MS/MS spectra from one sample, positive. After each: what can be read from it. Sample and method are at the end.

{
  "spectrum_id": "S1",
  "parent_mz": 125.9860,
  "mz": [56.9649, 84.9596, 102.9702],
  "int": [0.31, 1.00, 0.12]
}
Likely calcium adduct ion: CaC3H4NO2+. Estimated probability 0.65. RT = 470 s Collision energy 60.

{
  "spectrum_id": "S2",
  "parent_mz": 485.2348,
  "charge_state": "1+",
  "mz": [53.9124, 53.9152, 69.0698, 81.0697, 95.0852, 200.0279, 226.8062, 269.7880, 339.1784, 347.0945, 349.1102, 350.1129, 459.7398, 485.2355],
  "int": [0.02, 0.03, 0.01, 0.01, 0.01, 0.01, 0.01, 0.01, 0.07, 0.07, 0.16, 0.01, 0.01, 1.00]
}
C22H38NaO10+; most likely C22H38O10 as [M+Na]+. No structure assigned. Estimated probability 0.75. RT = 464 s Collision energy 60.
Chance of each structure for C22H38O10 [M+Na]+: Neryl rhamnosyl-glucoside, CC(C)=CCCC(C)=CCOC1OC(COC2OC(C)C(O)C(O)C2O)C(O)C(O)C1O: 0.29; Linalool-3-Rutinoside, C=CC(C)(CCC=C(C)C)OC1OC(COC2OC(C)C(O)C(O)C2O)C(O)C(O)C1O: 0.17; C=CC(C)(CCC=C(C)C)OC1OC(CO)C(O)C(O)C1OC1OC(C)C(O)C(O)C1O: 0.04; C=CC(C)(CCC=C(C)C)OC1OC(CO)C(O)C(OC2OC(C)C(O)C(O)C2O)C1O: 0.04; something else: 0.46
Fragment ions: 69.0698: C5H9+; 81.0697: C6H9+; 95.0852: C7H11+; 339.1784: C16H28NaO6+ (C6H10O4 lost); 347.0945: C12H20NaO10+ (C10H18 lost); 349.1102: C12H22NaO10+ (C10H16 lost); 485.2355: precursor

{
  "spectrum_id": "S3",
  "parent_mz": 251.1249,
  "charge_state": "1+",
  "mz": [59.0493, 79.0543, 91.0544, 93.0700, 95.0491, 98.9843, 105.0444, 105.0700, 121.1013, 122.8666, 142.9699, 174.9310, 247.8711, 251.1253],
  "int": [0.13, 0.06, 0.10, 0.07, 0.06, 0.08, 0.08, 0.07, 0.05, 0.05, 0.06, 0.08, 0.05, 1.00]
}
Ion formula probably C12H20NaO4+. This spectrum alone may not be enough to confirm it. Estimated probability 0.72. RT = 471 s Collision energy 60.
Fragment ions: 59.0493: C3H7O+ (C9H13NaO3 lost); 79.0543: C6H7+ (C6H13NaO4 lost); 91.0544: C7H7+ (C5H13NaO4 lost); 93.0700: C7H9+ (C5H11NaO4 lost); 95.0491: C6H7O+ (C6H13NaO3 lost); 105.0700: C8H9+ (C4H11NaO4 lost); 121.1013: C9H13+ (C3H7NaO4 lost); 251.1253: precursor

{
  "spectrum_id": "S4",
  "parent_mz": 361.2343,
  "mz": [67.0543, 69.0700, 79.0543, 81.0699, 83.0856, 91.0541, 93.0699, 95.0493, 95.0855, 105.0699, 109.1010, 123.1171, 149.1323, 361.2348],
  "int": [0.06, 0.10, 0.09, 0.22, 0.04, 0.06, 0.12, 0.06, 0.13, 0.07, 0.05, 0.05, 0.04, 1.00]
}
Fragments with one fitting formula: 149.1323 C11H17+, 123.1171 C9H15+, 109.1010 C8H13+, 105.0699 C8H9+, 95.0855 C7H11+, 95.0493 C6H7O+, 93.0699 C7H9+, 91.0541 C7H7+, 83.0856 C6H11+, 81.0699 C6H9+, 79.0543 C6H7+, 69.0700 C5H9+, 67.0543 C5H7+. Commonly read as 91.0541 (benzyl or tropylium), though other structures fit. RT = 466 s Collision energy 60.

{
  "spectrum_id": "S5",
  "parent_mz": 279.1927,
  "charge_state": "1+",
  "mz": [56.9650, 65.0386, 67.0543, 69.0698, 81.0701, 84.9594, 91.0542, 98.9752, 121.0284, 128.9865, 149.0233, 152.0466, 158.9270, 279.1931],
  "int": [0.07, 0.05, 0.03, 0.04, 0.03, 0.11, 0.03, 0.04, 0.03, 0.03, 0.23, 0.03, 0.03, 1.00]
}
Fragments with one fitting formula: 81.0701 C6H9+, 69.0698 C5H9+, 67.0543 C5H7+, 65.0386 C5H5+. RT = 465 s Collision energy 60.

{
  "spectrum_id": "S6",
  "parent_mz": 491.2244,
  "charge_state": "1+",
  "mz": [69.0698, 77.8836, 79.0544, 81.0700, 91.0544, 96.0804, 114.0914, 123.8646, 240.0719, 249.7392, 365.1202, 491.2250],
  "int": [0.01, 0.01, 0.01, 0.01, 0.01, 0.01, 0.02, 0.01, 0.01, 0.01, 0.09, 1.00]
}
Fragments with one fitting formula: 114.0914 C6H12NO+, 96.0804 C6H10N+, 91.0544 C7H7+, 81.0700 C6H9+, 79.0544 C6H7+, 69.0698 C5H9+. RT = 460 s Collision energy 60.

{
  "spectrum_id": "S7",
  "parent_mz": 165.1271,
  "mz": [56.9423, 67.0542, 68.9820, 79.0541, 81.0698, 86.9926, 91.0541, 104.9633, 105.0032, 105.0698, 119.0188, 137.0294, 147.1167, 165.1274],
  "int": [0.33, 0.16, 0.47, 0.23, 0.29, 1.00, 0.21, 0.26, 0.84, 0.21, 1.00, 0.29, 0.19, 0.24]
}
The ion is C11H17O+. This ion alone may not settle the call. Much of the strong signal is not assigned to this ion. The spectrum may be mixed. RT = 472 s Collision energy 60.

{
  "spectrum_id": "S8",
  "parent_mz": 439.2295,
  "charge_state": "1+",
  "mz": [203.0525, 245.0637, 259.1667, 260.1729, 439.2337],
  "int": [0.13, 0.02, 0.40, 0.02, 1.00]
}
Precursor loses C6H12O6 to 259.1667. Ranked ion formulas (unconfirmed): C21H36NaO8+ (score 0.65, explains 76%). If right, neutral C21H36O8, [M+Na]+. Under C21H36NaO8+: main product ions: 259.1667 C15H24NaO2+, 245.0637 C8H14NaO7+, 203.0525 C6H12NaO6+. RT = 459 s Collision energy 60.

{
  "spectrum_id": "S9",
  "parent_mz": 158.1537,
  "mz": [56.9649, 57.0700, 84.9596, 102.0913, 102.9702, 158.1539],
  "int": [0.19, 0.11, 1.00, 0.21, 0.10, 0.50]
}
Ion formula probably C9H20NO+. This spectrum alone may not be enough to confirm it. Much of the strong signal is not assigned to this ion. RT = 462 s Collision energy 60.

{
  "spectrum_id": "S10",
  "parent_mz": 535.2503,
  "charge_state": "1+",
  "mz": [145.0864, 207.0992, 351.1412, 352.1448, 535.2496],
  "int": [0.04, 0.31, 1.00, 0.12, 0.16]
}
[M+Na]+ of C26H40O10; probably Cuniloside, CC(C)(O)C1CC=C(C(=O)OCC2OC(OC(=O)C3=CCC(C(C)(C)O)CC3)C(O)C(O)C2O)CC1 or a near isomer. Estimated probability 0.84. RT = 469 s Collision energy 60.
Chance of each structure for C26H40O10 [M+Na]+: Cuniloside, CC(C)(O)C1CC=C(C(=O)OCC2OC(OC(=O)C3=CCC(C(C)(C)O)CC3)C(O)C(O)C2O)CC1: 0.36; C=CC(C)(O)CCC=C(C)C(=O)OC1OC(COC(=O)C2=CCC(C(C)(C)O)CC2)C(O)C(O)C1O: 0.06; something else: 0.58
Fragment ions: 145.0864: C7H13O3+; 207.0992: C10H16NaO3+; 351.1412: C16H24NaO7+ (C10H16O3 lost); 535.2496: precursor

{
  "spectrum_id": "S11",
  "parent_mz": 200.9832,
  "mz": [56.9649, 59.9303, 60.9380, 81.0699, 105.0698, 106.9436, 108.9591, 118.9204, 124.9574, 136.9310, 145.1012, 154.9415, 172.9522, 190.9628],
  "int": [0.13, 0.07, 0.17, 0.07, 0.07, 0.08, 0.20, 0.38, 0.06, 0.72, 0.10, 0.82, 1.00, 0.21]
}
Reads as inorganic or metal-containing ion. Estimated probability 0.80. The spectrum may be mixed. RT = 467 s Collision energy 60.

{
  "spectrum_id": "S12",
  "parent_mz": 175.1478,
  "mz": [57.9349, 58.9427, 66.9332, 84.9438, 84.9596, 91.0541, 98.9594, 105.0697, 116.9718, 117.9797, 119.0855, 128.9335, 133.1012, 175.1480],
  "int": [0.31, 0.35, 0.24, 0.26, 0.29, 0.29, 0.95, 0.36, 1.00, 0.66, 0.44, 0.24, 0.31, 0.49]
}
Ion formula probably C13H19+. Much of the strong signal is not assigned to this ion. The spectrum may be mixed. RT = 466 s Collision energy 60.

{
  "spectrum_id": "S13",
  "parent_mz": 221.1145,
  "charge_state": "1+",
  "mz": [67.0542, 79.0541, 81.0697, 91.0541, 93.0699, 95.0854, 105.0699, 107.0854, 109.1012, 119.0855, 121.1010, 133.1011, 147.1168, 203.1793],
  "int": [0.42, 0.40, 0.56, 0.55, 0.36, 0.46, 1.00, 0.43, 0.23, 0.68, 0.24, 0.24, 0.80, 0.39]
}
C11H18NaO3+; most likely C11H18O3 as [M+Na]+. No structure assigned. Estimated probability 0.71. RT = 458 s Collision energy 60.
Fragment ions: 67.0542: C5H7+ (C6H11NaO3 lost); 79.0541: C6H7+ (C5H11NaO3 lost); 81.0697: C6H9+ (C5H9NaO3 lost); 91.0541: C7H7+ (C4H11NaO3 lost); 93.0699: C7H9+ (C4H9NaO3 lost); 95.0854: C7H11+ (C4H7NaO3 lost); 105.0699: C8H9+ (C3H9NaO3 lost); 107.0854: C8H11+ (C3H7NaO3 lost); 109.1012: C8H13+ (C3H5NaO3 lost); 119.0855: C9H11+ (C2H7NaO3 lost); 121.1010: C9H13+ (C2H5NaO3 lost); 133.1011: C10H13+ (CH5NaO3 lost); 147.1168: C11H15+ (H3NaO3 lost)

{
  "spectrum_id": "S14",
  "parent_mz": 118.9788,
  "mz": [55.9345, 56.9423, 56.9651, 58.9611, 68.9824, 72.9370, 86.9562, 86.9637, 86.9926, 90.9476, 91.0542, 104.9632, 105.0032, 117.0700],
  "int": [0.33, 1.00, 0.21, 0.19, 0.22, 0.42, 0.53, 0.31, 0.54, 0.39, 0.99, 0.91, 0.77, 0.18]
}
Reads as inorganic or metal-containing ion. Estimated probability 0.80. RT = 468 s Collision energy 60.

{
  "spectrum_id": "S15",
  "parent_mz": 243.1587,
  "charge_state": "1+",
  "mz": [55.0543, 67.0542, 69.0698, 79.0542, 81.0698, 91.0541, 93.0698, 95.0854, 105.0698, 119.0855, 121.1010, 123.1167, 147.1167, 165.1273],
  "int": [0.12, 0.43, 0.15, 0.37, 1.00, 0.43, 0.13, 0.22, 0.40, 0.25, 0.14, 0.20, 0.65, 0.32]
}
C13H23O4+; most likely C13H22O4 as [M+H]+. No structure assigned. Estimated probability 0.70. RT = 473 s Collision energy 60.
Fragment ions: 55.0543: C4H7+ (C9H16O4 lost); 67.0542: C5H7+ (C8H16O4 lost); 69.0698: C5H9+ (C8H14O4 lost); 79.0542: C6H7+ (C7H16O4 lost); 81.0698: C6H9+ (C7H14O4 lost); 91.0541: C7H7+ (C6H16O4 lost); 93.0698: C7H9+ (C6H14O4 lost); 95.0854: C7H11+ (C6H12O4 lost); 105.0698: C8H9+ (C5H14O4 lost); 119.0855: C9H11+ (C4H12O4 lost); 121.1010: C9H13+ (C4H10O4 lost); 123.1167: C9H15+ (C4H8O4 lost); 147.1167: C11H15+ (C2H8O4 lost); 165.1273: C11H17O+ (C2H6O3 lost)

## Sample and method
Organism or sample type: Quercus ilex
Acquired on: Thermo Q Exactive Orbitrap
Treatment: control (watered, not inoculated)
Method: positive mode
Material: leaf
Time: day 12
This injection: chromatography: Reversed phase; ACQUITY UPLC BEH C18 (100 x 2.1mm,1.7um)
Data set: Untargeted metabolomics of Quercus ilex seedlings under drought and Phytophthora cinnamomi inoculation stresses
